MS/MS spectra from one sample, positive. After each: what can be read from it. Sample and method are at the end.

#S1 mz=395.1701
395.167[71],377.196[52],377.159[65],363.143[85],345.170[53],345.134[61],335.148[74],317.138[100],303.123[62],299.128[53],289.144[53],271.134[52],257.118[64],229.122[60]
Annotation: Losses from the precursor: H2O to 377.159, CH4O to 363.143, C2H4O2 to 335.148. Observed at 16.1 min.

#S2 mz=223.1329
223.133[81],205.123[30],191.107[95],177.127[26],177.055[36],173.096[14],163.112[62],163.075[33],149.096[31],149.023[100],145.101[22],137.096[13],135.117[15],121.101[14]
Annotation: Composition C13H19O3+; not identified further. Confidence 1.00. Observed at 16.0 min.
Peak formulas, by exact mass: m/z 121.101 C9H13+; m/z 135.117 C10H15+ loss of C3H4O3; m/z 137.096 C9H13O+ loss of C4H6O2; m/z 145.101 C11H13+ loss of C2H6O3; m/z 149.096 C10H13O+ loss of C3H6O2; m/z 163.075 C10H11O2+ loss of C3H8O; m/z 163.112 C11H15O+ loss of C2H4O2; m/z 173.096 C12H13O+ loss of CH6O2; m/z 177.127 C12H17O+ loss of CH2O2; m/z 191.107 C12H15O2+ loss of CH4O; m/z 205.123 C13H17O2+ loss of H2O; m/z 223.133 precursor

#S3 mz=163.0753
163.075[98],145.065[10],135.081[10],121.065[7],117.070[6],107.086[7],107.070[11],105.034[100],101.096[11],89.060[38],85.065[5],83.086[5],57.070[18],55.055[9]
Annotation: Composition C10H11O2+; not identified further. A better scan would help confirm this. Confidence 0.97. Observed at 15.9 min.
Peak formulas, by exact mass: m/z 55.055 C4H7+; m/z 105.034 C7H5O+ loss of C3H6O; m/z 107.086 C8H11+ loss of C2O2; m/z 117.070 C9H9+ loss of CH2O2; m/z 121.065 C8H9O+ loss of C2H2O; m/z 135.081 C9H11O+ loss of CO; m/z 145.065 C10H9O+ loss of H2O; m/z 163.075 precursor

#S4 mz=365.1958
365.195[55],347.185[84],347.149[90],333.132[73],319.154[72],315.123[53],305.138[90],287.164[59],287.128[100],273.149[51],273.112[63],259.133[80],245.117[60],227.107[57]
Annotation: C20H29O6+; most likely C20H28O6 as [M+H]+. No structure assigned. Confidence 0.89. Observed at 16.1 min.
Peak formulas, by exact mass: m/z 245.117 C15H17O3+; m/z 259.133 C16H19O3+; m/z 273.149 C17H21O3+ loss of C3H8O3; m/z 287.128 C17H19O4+ loss of C3H10O2; m/z 287.164 C18H23O3+ loss of C2H6O3; m/z 305.138 C17H21O5+ loss of C3H8O; m/z 319.154 C18H23O5+ loss of C2H6O; m/z 347.185 C20H27O5+ loss of H2O; m/z 365.195 precursor

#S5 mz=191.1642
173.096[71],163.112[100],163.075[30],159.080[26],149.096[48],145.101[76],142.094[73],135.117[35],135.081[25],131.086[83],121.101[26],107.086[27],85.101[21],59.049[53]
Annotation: Composition C10H23O3+; not identified further. A better scan would help confirm this. Observed at 16.0 min.

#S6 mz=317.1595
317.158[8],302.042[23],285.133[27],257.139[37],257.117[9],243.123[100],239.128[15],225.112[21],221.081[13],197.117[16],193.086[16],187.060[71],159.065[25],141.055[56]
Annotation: C15H25O7+; most likely C15H24O7 as [M+H]+. No structure assigned. Confidence 0.74. Observed at 16.2 min.
Peak formulas, by exact mass: m/z 141.055 C7H9O3+; m/z 159.065 C7H11O4+; m/z 187.060 C8H11O5+; m/z 197.117 C11H17O3+; m/z 221.081 C12H13O4+ loss of C3H12O3; m/z 225.112 C12H17O4+ loss of C3H8O3; m/z 239.128 C13H19O4+ loss of C2H6O3; m/z 243.123 C12H19O5+ loss of C3H6O2; m/z 257.139 C13H21O5+ loss of C2H4O2; m/z 285.133 C14H21O6+ loss of CH4O; m/z 317.158 precursor

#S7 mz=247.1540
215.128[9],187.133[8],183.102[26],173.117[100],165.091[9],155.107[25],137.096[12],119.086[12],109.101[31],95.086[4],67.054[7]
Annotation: [M+H]+ of C12H22O5; a weak lead is dimethyl 2-hydroxydecanedioate, COC(=O)CCCCCCCC(O)C(=O)OC or something close to it. Confidence 0.51. Observed at 16.2 min.
Structure candidates for C12H22O5 [M+H]+, most likely first: dimethyl 2-hydroxydecanedioate, COC(=O)CCCCCCCC(O)C(=O)OC (35%); something else (65%)
Peak formulas, by exact mass: m/z 67.054 C5H7+; m/z 109.101 C8H13+; m/z 119.086 C9H11+; m/z 137.096 C9H13O+; m/z 155.107 C9H15O2+ loss of C3H8O3; m/z 165.091 C10H13O2+ loss of C2H10O3; m/z 173.117 C9H17O3+ loss of C3H6O2; m/z 183.102 C10H15O3+ loss of C2H8O2; m/z 187.133 C10H19O3+ loss of C2H4O2; m/z 215.128 C11H19O4+ loss of CH4O

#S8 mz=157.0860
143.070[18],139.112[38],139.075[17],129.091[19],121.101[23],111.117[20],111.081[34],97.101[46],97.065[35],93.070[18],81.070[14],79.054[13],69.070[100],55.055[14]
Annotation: C8H13O3+; most likely C8H12O3 as [M+H]+. No structure assigned. Confidence 0.75. Observed at 16.0 min.
Peak formulas, by exact mass: m/z 55.055 C4H7+; m/z 69.070 C5H9+ loss of C3H4O3; m/z 79.054 C6H7+ loss of C2H6O3; m/z 81.070 C6H9+ loss of C2H4O3; m/z 93.070 C7H9+ loss of CH2O2 + H2O; m/z 97.065 C6H9O+ loss of C2H4O2; m/z 111.081 C7H11O+ loss of CH2O2; m/z 129.091 C7H13O2+ loss of CO; m/z 139.075 C8H11O2+ loss of H2O; m/z 143.070 C7H11O3+ loss of CH2

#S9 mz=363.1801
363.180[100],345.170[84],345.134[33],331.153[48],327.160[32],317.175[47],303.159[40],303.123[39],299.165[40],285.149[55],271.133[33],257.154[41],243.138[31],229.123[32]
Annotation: C20H27O6+; most likely C20H26O6 as [M+H]+. No structure assigned. Confidence 0.89. Observed at 16.1 min.
Peak formulas, by exact mass: m/z 229.123 C15H17O2+; m/z 243.138 C16H19O2+; m/z 257.154 C17H21O2+; m/z 271.133 C17H19O3+ loss of C3H8O3; m/z 285.149 C18H21O3+ loss of C2H6O3; m/z 299.165 C19H23O3+ loss of CH2O2 + H2O; m/z 303.123 C17H19O5+ loss of C3H8O; m/z 303.159 C18H23O4+ loss of C2H4O2; m/z 317.175 C19H25O4+ loss of CH2O2; m/z 327.160 C20H23O4+ loss of 2 H2O; m/z 345.170 C20H25O5+ loss of H2O; m/z 363.180 precursor

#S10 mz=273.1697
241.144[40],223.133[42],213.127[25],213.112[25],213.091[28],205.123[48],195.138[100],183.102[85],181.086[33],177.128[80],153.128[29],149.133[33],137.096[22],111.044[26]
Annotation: C14H25O5+; most likely C14H24O5 as [M+H]+. No structure assigned. Confidence 0.87. Observed at 16.3 min.
Peak formulas, by exact mass: m/z 111.044 C6H7O2+; m/z 137.096 C9H13O+; m/z 149.133 C11H17+; m/z 153.128 C10H17O+; m/z 177.128 C12H17O+ loss of C2H8O4; m/z 183.102 C10H15O3+ loss of C4H10O2; m/z 195.138 C12H19O2+ loss of C2H6O3; m/z 205.123 C13H17O2+ loss of CH8O3; m/z 213.112 C11H17O4+ loss of C3H8O; m/z 223.133 C13H19O3+ loss of CH6O2; m/z 241.144 C13H21O4+ loss of CH4O

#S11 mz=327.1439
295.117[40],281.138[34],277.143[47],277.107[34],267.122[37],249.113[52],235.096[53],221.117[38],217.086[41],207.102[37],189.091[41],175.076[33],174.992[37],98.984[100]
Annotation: C16H23O7+; most likely C16H22O7 as [M+H]+. No structure assigned. Confidence 0.83. Observed at 15.7 min.
Peak formulas, by exact mass: m/z 175.076 C11H11O2+; m/z 189.091 C12H13O2+; m/z 207.102 C12H15O3+; m/z 217.086 C13H13O3+; m/z 221.117 C13H17O3+; m/z 235.096 C13H15O4+ loss of C3H8O3; m/z 249.113 C14H17O4+ loss of C2H6O3; m/z 267.122 C14H19O5+ loss of C2H4O2; m/z 277.107 C15H17O5+ loss of CH6O2; m/z 281.138 C15H21O5+ loss of CH2O2; m/z 295.117 C15H19O6+ loss of CH4O

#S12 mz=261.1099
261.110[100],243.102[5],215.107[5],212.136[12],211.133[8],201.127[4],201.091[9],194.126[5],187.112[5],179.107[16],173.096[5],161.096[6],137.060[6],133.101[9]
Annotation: C13H18NaO4+; most likely C13H18O4 as [M+Na]+. No structure assigned. Confidence 0.87. Observed at 16.1 min.
Peak formulas, by exact mass: m/z 133.101 C10H13+; m/z 137.060 C8H9O2+; m/z 161.096 C11H13O+; m/z 173.096 C12H13O+ loss of CH5NaO3; m/z 179.107 C11H15O2+ loss of C2H3NaO2; m/z 187.112 C13H15O+ loss of H3NaO3; m/z 201.091 C13H13O2+ loss of H5NaO2; m/z 261.110 precursor

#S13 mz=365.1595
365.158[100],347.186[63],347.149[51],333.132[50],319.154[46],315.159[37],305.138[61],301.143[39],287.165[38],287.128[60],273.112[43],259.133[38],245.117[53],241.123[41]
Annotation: C19H25O7+; most likely C19H24O7 as [M+H]+. No structure assigned. Confidence 0.73. Observed at 16.1 min.
Peak formulas, by exact mass: m/z 241.123 C16H17O2+; m/z 245.117 C15H17O3+; m/z 259.133 C16H19O3+; m/z 273.112 C16H17O4+ loss of C3H8O3; m/z 287.128 C17H19O4+ loss of C2H6O3; m/z 287.165 C18H23O3+ loss of CH2O4; m/z 301.143 C18H21O4+ loss of CH2O2 + H2O; m/z 305.138 C17H21O5+ loss of C2H4O2; m/z 319.154 C18H23O5+ loss of CH2O2; m/z 347.149 C19H23O6+ loss of H2O; m/z 365.158 precursor

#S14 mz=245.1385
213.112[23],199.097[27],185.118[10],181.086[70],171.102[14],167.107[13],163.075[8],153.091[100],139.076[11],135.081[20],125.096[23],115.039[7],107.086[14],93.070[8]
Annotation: [M+H]+ of C12H20O5; a weak lead is dimethyl 4-oxodecanedioate, COC(=O)CCCCCC(=O)CCC(=O)OC or something close to it. Confidence 0.52. Observed at 15.8 min.
Structure candidates for C12H20O5 [M+H]+, most likely first: dimethyl 4-oxodecanedioate, COC(=O)CCCCCC(=O)CCC(=O)OC (38%); dimethyl 5-oxodecanedioate, COC(=O)CCCCC(=O)CCCC(=O)OC (4%); dimethyl 2-(3-oxobutyl)hexanedioate, COC(=O)CCCC(CCC(C)=O)C(=O)OC (3%); something else (55%)
Peak formulas, by exact mass: m/z 93.070 C7H9+; m/z 107.086 C8H11+; m/z 115.039 C5H7O3+; m/z 125.096 C8H13O+; m/z 135.081 C9H11O+; m/z 139.076 C8H11O2+; m/z 153.091 C9H13O2+ loss of C3H8O3; m/z 163.075 C10H11O2+ loss of C2H10O3; m/z 167.107 C10H15O2+ loss of C2H6O3; m/z 171.102 C9H15O3+ loss of C3H6O2; m/z 181.086 C10H13O3+ loss of C2H8O2; m/z 185.118 C10H17O3+ loss of C2H4O2; m/z 199.097 C10H15O4+ loss of C2H6O; m/z 213.112 C11H17O4+ loss of CH4O

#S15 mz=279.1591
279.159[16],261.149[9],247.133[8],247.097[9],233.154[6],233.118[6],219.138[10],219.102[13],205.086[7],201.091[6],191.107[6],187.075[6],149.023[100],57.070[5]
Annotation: Likely Dibutyl phthalate, CCCCOC(=O)c1ccccc1C(=O)OCCCC or a close isomer (C16H22O4, [M+H]+). Likely class: Benzene and substituted derivatives. Confidence 0.80. Observed at 16.0 min.
Structure candidates for C16H22O4 [M+H]+, most likely first: Dibutyl phthalate, CCCCOC(=O)c1ccccc1C(=O)OCCCC (45%); Diisobutyl phthalate, CC(C)COC(=O)c1ccccc1C(=O)OCC(C)C (8%); Octyl hydrogen phthalate, CCCCCCCCOC(=O)c1ccccc1C(=O)O (5%); di-sec-butyl phthalate, CCC(C)OC(=O)c1ccccc1C(=O)OC(C)CC (4%); something else (38%)
Peak formulas, by exact mass: m/z 57.070 C4H9+; m/z 149.023 C8H5O3+; m/z 191.107 C12H15O2+ loss of C4H8O2; m/z 201.091 C13H13O2+ loss of C3H10O2; m/z 205.086 C12H13O3+ loss of C4H10O; m/z 219.102 C13H15O3+ loss of C3H8O; m/z 219.138 C14H19O2+ loss of C2H4O2; m/z 233.118 C14H17O3+ loss of C2H6O; m/z 233.154 C15H21O2+ loss of CH2O2; m/z 247.133 C15H19O3+ loss of CH4O; m/z 261.149 C16H21O3+ loss of H2O; m/z 279.159 precursor

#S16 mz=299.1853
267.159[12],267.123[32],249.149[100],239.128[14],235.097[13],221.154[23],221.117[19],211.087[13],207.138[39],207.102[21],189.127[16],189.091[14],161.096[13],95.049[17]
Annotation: C16H27O5+; most likely C16H26O5 as [M+H]+. No structure assigned. Confidence 0.78. Observed at 16.2 min.
Peak formulas, by exact mass: m/z 95.049 C6H7O+; m/z 161.096 C11H13O+; m/z 189.127 C13H17O+; m/z 207.138 C13H19O2+ loss of C3H8O3; m/z 221.117 C13H17O3+ loss of C3H10O2; m/z 221.154 C14H21O2+ loss of C2H6O3; m/z 239.128 C13H19O4+ loss of C3H8O; m/z 249.149 C15H21O3+ loss of CH6O2; m/z 267.159 C15H23O4+ loss of CH4O

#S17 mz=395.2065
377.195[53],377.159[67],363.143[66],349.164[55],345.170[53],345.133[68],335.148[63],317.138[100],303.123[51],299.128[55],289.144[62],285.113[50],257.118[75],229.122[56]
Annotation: C21H31O7+; most likely C21H30O7 as [M+H]+. No structure assigned. Confidence 0.89. Observed at 16.1 min.
Peak formulas, by exact mass: m/z 229.122 C15H17O2+; m/z 289.144 C17H21O4+; m/z 299.128 C18H19O4+ loss of C3H12O3; m/z 317.138 C18H21O5+ loss of C3H10O2; m/z 345.170 C20H25O5+ loss of CH6O2; m/z 349.164 C19H25O6+ loss of C2H6O; m/z 377.195 C21H29O6+ loss of H2O

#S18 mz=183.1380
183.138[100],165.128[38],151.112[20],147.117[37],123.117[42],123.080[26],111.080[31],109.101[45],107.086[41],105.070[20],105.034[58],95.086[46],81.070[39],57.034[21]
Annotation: Composition C11H19O2+; not identified further. Confidence 1.00. Observed at 15.9 min.
Peak formulas, by exact mass: m/z 57.034 C3H5O+; m/z 81.070 C6H9+; m/z 95.086 C7H11+ loss of C4H8O2; m/z 105.070 C8H9+ loss of C3H10O2; m/z 107.086 C8H11+ loss of C3H8O2; m/z 109.101 C8H13+ loss of C3H6O2; m/z 111.080 C7H11O+ loss of C4H8O; m/z 123.080 C8H11O+ loss of C3H8O; m/z 123.117 C9H15+ loss of C2H4O2; m/z 147.117 C11H15+ loss of 2 H2O; m/z 151.112 C10H15O+ loss of CH4O; m/z 165.128 C11H17O+ loss of H2O; m/z 183.138 precursor

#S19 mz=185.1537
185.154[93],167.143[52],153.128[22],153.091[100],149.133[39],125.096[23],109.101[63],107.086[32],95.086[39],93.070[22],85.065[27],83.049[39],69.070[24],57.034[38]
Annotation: C11H21O2+; most likely C11H20O2 as [M+H]+. No structure assigned. Confidence 0.98. Observed at 16.3 min.
Peak formulas, by exact mass: m/z 57.034 C3H5O+; m/z 69.070 C5H9+; m/z 83.049 C5H7O+; m/z 85.065 C5H9O+; m/z 93.070 C7H9+ loss of C4H12O2; m/z 95.086 C7H11+ loss of C4H10O2; m/z 107.086 C8H11+ loss of C3H10O2; m/z 109.101 C8H13+ loss of C3H8O2; m/z 125.096 C8H13O+ loss of C3H8O; m/z 149.133 C11H17+ loss of 2 H2O; m/z 153.128 C10H17O+ loss of CH4O; m/z 167.143 C11H19O+ loss of H2O; m/z 185.154 precursor

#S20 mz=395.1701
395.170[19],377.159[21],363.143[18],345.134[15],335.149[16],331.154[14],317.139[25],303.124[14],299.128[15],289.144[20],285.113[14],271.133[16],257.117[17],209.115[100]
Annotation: C20H27O8+; most likely C20H26O8 as [M+H]+. No structure assigned. Confidence 0.91. Observed at 15.8 min.
Structure candidates for C20H26O8 [M+H]+, most likely first: COC(=O)C(C)C1OC(=O)C=C2C1C(O)C1OC(=O)C3(C)CCC(O)C2(C)C13 (15%); C=C1CC2OC(=O)C(C)C2C(CC(=O)O)(C(=O)OC)C1CCC(C)=CC(=O)O (11%); something else (74%)
Peak formulas, by exact mass: m/z 257.117 C16H17O3+; m/z 271.133 C17H19O3+; m/z 285.113 C17H17O4+; m/z 289.144 C17H21O4+; m/z 299.128 C18H19O4+ loss of C2H8O4; m/z 303.124 C17H19O5+ loss of C3H8O3; m/z 317.139 C18H21O5+ loss of C2H6O3; m/z 331.154 C19H23O5+ loss of CH2O2 + H2O; m/z 335.149 C18H23O6+ loss of C2H4O2; m/z 345.134 C19H21O6+ loss of CH6O2; m/z 363.143 C19H23O7+ loss of CH4O; m/z 377.159 C20H25O7+ loss of H2O; m/z 395.170 precursor

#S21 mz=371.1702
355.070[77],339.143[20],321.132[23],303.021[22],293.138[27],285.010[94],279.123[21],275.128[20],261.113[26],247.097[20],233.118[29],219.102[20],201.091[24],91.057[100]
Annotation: Reads as siloxane background ion. Confidence 0.95. Observed at 16.1 min.

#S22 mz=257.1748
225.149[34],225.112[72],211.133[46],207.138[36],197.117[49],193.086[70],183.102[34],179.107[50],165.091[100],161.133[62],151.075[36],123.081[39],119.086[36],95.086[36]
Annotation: Best ion formula, uncertain: C14H25O4+. Confidence 0.74. Observed at 16.4 min.
Peak formulas, by exact mass: m/z 95.086 C7H11+; m/z 119.086 C9H11+; m/z 123.081 C8H11O+; m/z 161.133 C12H17+ loss of C2H8O4; m/z 179.107 C11H15O2+ loss of C3H10O2; m/z 183.102 C10H15O3+ loss of C4H10O; m/z 197.117 C11H17O3+ loss of C3H8O; m/z 207.138 C13H19O2+ loss of CH6O2; m/z 211.133 C12H19O3+ loss of C2H6O; m/z 225.149 C13H21O3+ loss of CH4O

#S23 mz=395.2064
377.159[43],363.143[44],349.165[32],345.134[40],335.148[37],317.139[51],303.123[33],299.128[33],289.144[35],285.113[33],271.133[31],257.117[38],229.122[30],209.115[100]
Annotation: C21H31O7+; most likely C21H30O7 as [M+H]+. No structure assigned. Confidence 0.88. Observed at 15.8 min.
Peak formulas, by exact mass: m/z 229.122 C15H17O2+; m/z 289.144 C17H21O4+; m/z 299.128 C18H19O4+ loss of C3H12O3; m/z 317.139 C18H21O5+ loss of C3H10O2; m/z 335.148 C18H23O6+ loss of C3H8O; m/z 349.165 C19H25O6+ loss of C2H6O

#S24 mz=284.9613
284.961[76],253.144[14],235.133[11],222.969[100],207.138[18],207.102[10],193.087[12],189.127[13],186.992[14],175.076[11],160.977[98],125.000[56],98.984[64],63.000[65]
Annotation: Likely Tris(2-chloroethyl) phosphate, O=P(OCCCl)(OCCCl)OCCCl (C6H12Cl3O4P, [M+H]+). Likely class: Organic phosphoric acids and derivatives. Confidence 0.72. Observed at 15.9 min.
Structure candidates for C6H12Cl3O4P [M+H]+, most likely first: Tris(2-chloroethyl) phosphate, O=P(OCCCl)(OCCCl)OCCCl (72%); something else (28%)

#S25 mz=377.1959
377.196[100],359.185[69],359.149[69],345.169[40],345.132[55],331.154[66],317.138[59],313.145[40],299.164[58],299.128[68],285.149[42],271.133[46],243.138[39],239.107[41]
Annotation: C21H29O6+; most likely C21H28O6 as [M+H]+. No structure assigned. Confidence 0.71. Observed at 16.0 min.
Peak formulas, by exact mass: m/z 243.138 C16H19O2+; m/z 271.133 C17H19O3+; m/z 285.149 C18H21O3+ loss of C3H8O3; m/z 299.128 C18H19O4+ loss of C3H10O2; m/z 299.164 C19H23O3+ loss of C2H6O3; m/z 313.145 C19H21O4+ loss of C2H8O2; m/z 331.154 C19H23O5+ loss of C2H6O; m/z 359.185 C21H27O5+ loss of H2O; m/z 377.196 precursor

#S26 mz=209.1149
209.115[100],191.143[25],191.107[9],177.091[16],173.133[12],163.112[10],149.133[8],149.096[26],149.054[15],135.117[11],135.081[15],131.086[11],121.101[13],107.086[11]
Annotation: C10H18NaO3+; most likely C10H18O3 as [M+Na]+. No structure assigned. Confidence 0.76. Observed at 15.8 min.
Peak formulas, by exact mass: m/z 107.086 C8H11+; m/z 121.101 C9H13+ loss of CH5NaO3; m/z 131.086 C10H11+ loss of H7NaO3; m/z 135.081 C9H11O+ loss of CH7NaO2; m/z 135.117 C10H15+ loss of H3NaO3; m/z 149.096 C10H13O+ loss of H5NaO2; m/z 209.115 precursor

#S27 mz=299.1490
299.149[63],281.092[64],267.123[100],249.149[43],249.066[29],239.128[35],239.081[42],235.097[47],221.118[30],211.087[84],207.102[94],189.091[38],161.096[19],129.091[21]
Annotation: C15H23O6+; most likely C15H22O6 as [M+H]+. No structure assigned. Confidence 0.87. Observed at 16.1 min.
Peak formulas, by exact mass: m/z 129.091 C7H13O2+; m/z 161.096 C11H13O+; m/z 189.091 C12H13O2+; m/z 207.102 C12H15O3+ loss of C3H8O3; m/z 221.118 C13H17O3+ loss of C2H6O3; m/z 235.097 C13H15O4+ loss of C2H8O2; m/z 239.128 C13H19O4+ loss of C2H4O2; m/z 267.123 C14H19O5+ loss of CH4O; m/z 299.149 precursor

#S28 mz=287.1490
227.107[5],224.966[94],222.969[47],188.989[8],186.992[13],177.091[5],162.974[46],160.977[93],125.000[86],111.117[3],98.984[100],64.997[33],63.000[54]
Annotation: Best ion formula, uncertain: C14H23O6+. A better scan would help confirm this. Much of the strong signal is not assigned to this ion. Observed at 15.8 min.

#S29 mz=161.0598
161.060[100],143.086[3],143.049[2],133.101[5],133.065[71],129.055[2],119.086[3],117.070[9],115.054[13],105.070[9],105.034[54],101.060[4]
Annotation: Likely 3-Benzoylpropionic acid, O=C(O)CCC(=O)c1ccccc1 (C10H10O3, [M+H-H2O]+). Confidence 0.80. Observed at 15.9 min.
Structure candidates for C10H10O3 [M+H-H2O]+, most likely first: 3-Benzoylpropionic acid, O=C(O)CCC(=O)c1ccccc1 (80%); something else (20%)
Peak formulas, by exact mass: m/z 105.034 C7H5O+ benzoyl; m/z 105.070 C8H9+ loss of C2O2; m/z 115.054 C9H7+ loss of CH2O2; m/z 117.070 C9H9+ loss of CO2; m/z 133.065 C9H9O+ loss of CO; m/z 161.060 precursor

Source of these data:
Source given for the study: environmental samples
Study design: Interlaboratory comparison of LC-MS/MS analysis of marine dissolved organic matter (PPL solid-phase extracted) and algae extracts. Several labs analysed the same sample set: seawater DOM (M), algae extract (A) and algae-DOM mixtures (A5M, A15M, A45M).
Sample metadata: extract: PPL solid-phase extraction; method: laboratory 24; material: algae extract 15% in marine DOM
Data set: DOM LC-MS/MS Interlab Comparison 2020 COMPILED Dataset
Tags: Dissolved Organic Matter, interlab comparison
